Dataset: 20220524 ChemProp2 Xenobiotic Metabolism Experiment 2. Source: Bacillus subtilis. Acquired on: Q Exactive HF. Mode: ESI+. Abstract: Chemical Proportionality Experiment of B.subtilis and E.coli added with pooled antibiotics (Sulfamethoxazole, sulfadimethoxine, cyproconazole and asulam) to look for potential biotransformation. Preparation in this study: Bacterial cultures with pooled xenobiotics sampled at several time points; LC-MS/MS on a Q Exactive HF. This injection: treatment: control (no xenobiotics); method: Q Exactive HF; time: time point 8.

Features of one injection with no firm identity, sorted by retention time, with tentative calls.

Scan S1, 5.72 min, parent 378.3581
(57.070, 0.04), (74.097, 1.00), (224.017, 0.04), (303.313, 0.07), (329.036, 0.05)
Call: Ion formula probably C21H48NO4+. This ion alone may not settle the call.
Assigned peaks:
  57.070: C4H9+
  74.097: C4H12N+

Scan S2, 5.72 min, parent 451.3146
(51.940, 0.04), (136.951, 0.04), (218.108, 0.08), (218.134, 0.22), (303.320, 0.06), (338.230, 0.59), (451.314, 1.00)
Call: Ion C23H44N2NaO5+, likely [M+Na]+ of C23H44N2O5; structure open. Likely class: Carboxylic acids and derivatives. This ion alone may not settle the call.
Assigned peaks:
  338.230: C17H33NNaO4+
  451.314: C23H44N2NaO5+ precursor

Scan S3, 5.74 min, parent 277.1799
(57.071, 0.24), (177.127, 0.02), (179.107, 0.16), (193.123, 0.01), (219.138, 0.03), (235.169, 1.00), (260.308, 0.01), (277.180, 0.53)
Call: Tentatively (2,6-ditert-butyl-4-formylphenyl) acetate, CC(=O)Oc1c(C(C)(C)C)cc(C=O)cc1C(C)(C)C or a related isomer (C17H24O3, [M+H]+).
Assigned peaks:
  57.071: C4H9+
  179.107: C11H15O2+
  235.169: C15H23O2+
  277.180: C17H25O3+ precursor
Candidates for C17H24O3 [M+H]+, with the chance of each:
  (2,6-ditert-butyl-4-formylphenyl) acetate, CC(=O)Oc1c(C(C)(C)C)cc(C=O)cc1C(C)(C)C (0.31)
  (2,4-ditert-butyl-6-formylphenyl) acetate, CC(=O)Oc1c(C=O)cc(C(C)(C)C)cc1C(C)(C)C (0.05)
  (3,6-ditert-butyl-2-formylphenyl) acetate, CC(=O)Oc1c(C(C)(C)C)ccc(C(C)(C)C)c1C=O (0.03)
  CC(=O)OC=C1C=C(C(C)(C)C)C(=O)C(C(C)(C)C)=C1 (0.03)
  other (0.58)

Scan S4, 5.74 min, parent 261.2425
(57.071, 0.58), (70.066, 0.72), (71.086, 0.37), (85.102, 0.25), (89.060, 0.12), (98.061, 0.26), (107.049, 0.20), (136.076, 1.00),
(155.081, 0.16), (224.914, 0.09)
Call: Small ions: 89.060 C4H9O2+, 85.102 C6H13+.

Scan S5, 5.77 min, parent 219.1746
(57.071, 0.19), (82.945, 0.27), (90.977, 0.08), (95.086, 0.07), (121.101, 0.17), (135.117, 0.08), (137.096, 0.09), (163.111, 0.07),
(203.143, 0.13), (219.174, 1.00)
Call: Composition C15H23O+; not identified further.
Assigned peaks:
  57.071: C4H9+
  95.086: C7H11+
  121.101: C9H13+
  135.117: C10H15+
  137.096: C9H13O+
  163.111: C11H15O+
  203.143: C14H19O+
  219.174: C15H23O+ precursor
Candidates, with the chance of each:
  3,5-Di-tert-butyl-4-hydroxybenzyl alcohol, CC(C)(C)c1cc(CO)cc(C(C)(C)C)c1O as [M+H-H2O]+ (0.30)
  3,5-Di-tert-butylbenzaldehyde, CC(C)(C)c1cc(C=O)cc(C(C)(C)C)c1 as [M+H]+ (0.09)
  C=C1C=C(C(C)(C)C)C(=O)C(C(C)(C)C)=C1 as [M+H]+ (0.03)
  other (0.58)

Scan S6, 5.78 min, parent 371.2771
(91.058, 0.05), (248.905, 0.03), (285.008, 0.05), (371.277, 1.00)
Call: Reads as siloxane background ion. A better scan would help confirm this.

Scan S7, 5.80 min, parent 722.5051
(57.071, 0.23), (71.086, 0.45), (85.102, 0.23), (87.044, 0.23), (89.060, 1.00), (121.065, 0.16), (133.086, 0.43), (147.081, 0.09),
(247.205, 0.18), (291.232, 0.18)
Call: Tentatively CCCCCCCCCc1ccc(OCCOCCOCCOCCOCCOCCOCCOCCOCCOCCOCCO)cc1 or a related isomer (C37H68O12, [M+NH4]+). Likely class: Phenol ethers.
Assigned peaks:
  57.071: C4H9+
  71.086: C5H11+
  85.102: C6H13+
  87.044: C4H7O2+
  89.060: C4H9O2+
  121.065: C8H9O+
  133.086: C6H13O3+
  147.081: C10H11O+
  247.205: C17H27O+
  291.232: C19H31O2+
Candidates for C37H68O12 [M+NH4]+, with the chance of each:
  CCCCCCCCCc1ccc(OCCOCCOCCOCCOCCOCCOCCOCCOCCOCCOCCO)cc1 (0.37)
  CCCCCCC(C)(C)c1ccc(OCCOCCOCCOCCOCCOCCOCCOCCOCCOCCOCCO)cc1 (0.11)
  CCC(C)CCC(CC)c1ccc(OCCOCCOCCOCCOCCOCCOCCOCCOCCOCCOCCO)cc1 (0.06)
  other (0.46)

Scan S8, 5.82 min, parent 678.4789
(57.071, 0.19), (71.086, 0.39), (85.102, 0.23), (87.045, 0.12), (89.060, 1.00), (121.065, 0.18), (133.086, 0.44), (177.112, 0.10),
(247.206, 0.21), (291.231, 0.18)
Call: Tentatively CC(C)CCCCCCc1ccc(OCCOCCOCCOCCOCCOCCOCCOCCOCCOCCO)cc1 or a related isomer (C35H64O11, [M+NH4]+). Likely class: Phenol ethers.
Assigned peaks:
  57.071: C4H9+
  71.086: C5H11+
  85.102: C6H13+
  87.045: C4H7O2+
  89.060: C4H9O2+
  121.065: C8H9O+
  133.086: C6H13O3+
  177.112: C8H17O4+
  247.206: C17H27O+
  291.231: C19H31O2+
Candidates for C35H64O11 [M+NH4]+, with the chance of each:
  CCCCCCCCCc1ccc(OCCOCCOCCOCCOCCOCCOCCOCCOCCOCCO)cc1 (0.29)
  CCCCCCC(C)(C)c1ccc(OCCOCCOCCOCCOCCOCCOCCOCCOCCOCCO)cc1 (0.14)
  CC(C)C(C)CC(C)(C)c1ccc(OCCOCCOCCOCCOCCOCCOCCOCCOCCOCCO)cc1 (0.06)
  CC(C)CCCCCCc1ccc(OCCOCCOCCOCCOCCOCCOCCOCCOCCOCCO)cc1 (0.03)
  other (0.48)

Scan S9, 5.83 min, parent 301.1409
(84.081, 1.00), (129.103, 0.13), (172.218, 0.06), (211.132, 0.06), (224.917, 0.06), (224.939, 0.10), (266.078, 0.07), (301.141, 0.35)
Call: Small ions: 84.081 C5H10N+. Often a marker: 84.081 (lysine or pipecolate immonium); isomers are possible.

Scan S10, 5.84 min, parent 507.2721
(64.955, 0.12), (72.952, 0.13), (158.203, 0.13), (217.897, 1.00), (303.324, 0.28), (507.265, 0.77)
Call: Composition C29H40NaO6+; not identified further. This ion alone may not settle the call.

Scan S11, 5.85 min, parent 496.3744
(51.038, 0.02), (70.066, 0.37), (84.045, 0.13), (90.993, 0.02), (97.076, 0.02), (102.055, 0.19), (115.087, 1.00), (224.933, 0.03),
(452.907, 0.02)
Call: Ion formula probably C27H50N3O5+.
Assigned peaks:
  70.066: C4H8N+
  84.045: C4H6NO+
  102.055: C4H8NO2+
  115.087: C5H11N2O+

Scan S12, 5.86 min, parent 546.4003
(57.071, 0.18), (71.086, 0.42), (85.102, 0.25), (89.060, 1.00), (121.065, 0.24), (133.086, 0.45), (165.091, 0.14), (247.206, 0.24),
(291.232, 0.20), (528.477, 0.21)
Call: Tentatively CCCCCCCCCc1ccc(OCCOCCOCCOCCOCCOCCOCCO)cc1 (C29H52O8, [M+NH4]+). Likely class: Phenol ethers.
Assigned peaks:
  57.071: C4H9+
  71.086: C5H11+
  85.102: C6H13+
  121.065: C8H9O+
  165.091: C10H13O2+
  247.206: C17H27O+
  291.232: C19H31O2+
Candidates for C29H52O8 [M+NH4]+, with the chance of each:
  CCCCCCCCCc1ccc(OCCOCCOCCOCCOCCOCCOCCO)cc1 (0.52)
  CCCCCCC(C)(C)c1ccc(OCCOCCOCCOCCOCCOCCOCCO)cc1 (0.09)
  CCC(C)CCC(CC)c1ccc(OCCOCCOCCOCCOCCOCCOCCO)cc1 (0.04)
  other (0.35)

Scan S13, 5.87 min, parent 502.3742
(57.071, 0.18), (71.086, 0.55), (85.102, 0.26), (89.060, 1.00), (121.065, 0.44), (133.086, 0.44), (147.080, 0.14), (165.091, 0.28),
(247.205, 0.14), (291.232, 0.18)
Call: Tentatively CCCCCCCCCc1ccc(OCCOCCOCCOCCOCCOCCO)cc1 or a related isomer (C27H48O7, [M+NH4]+). Likely class: Phenol ethers.
Assigned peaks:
  57.071: C4H9+
  71.086: C5H11+
  85.102: C6H13+
  121.065: C8H9O+
  147.080: C10H11O+
  165.091: C10H13O2+
  247.205: C17H27O+
Candidates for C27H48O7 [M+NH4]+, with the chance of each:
  CCCCCCCCCc1ccc(OCCOCCOCCOCCOCCOCCO)cc1 (0.41)
  CCCCCCC(C)(C)c1ccc(OCCOCCOCCOCCOCCOCCO)cc1 (0.15)
  CCCCCCCCCc1ccccc1OCCOCCOCCOCCOCCOCCO (0.05)
  other (0.39)

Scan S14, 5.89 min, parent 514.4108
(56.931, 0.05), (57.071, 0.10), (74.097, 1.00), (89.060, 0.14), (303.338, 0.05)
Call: Ion formula probably C26H58NO8+. What was isolated is the M+2 isotope of that ion.

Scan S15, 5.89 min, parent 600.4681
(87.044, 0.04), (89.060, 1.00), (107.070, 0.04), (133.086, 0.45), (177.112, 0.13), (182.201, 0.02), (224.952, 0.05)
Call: Likely Polidocanol, CCCCCCCCCCCCOCCOCCOCCOCCOCCOCCOCCOCCOCCO or a close isomer (C30H62O10, [M+NH4]+). Likely class: Organooxygen compounds.
Assigned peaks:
  87.044: C4H7O2+
  89.060: C4H9O2+
  107.070: C4H11O3+
  133.086: C6H13O3+
  177.112: C8H17O4+
Candidates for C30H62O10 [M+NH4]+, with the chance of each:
  Polidocanol, CCCCCCCCCCCCOCCOCCOCCOCCOCCOCCOCCOCCOCCO (0.88)
  other (0.12)
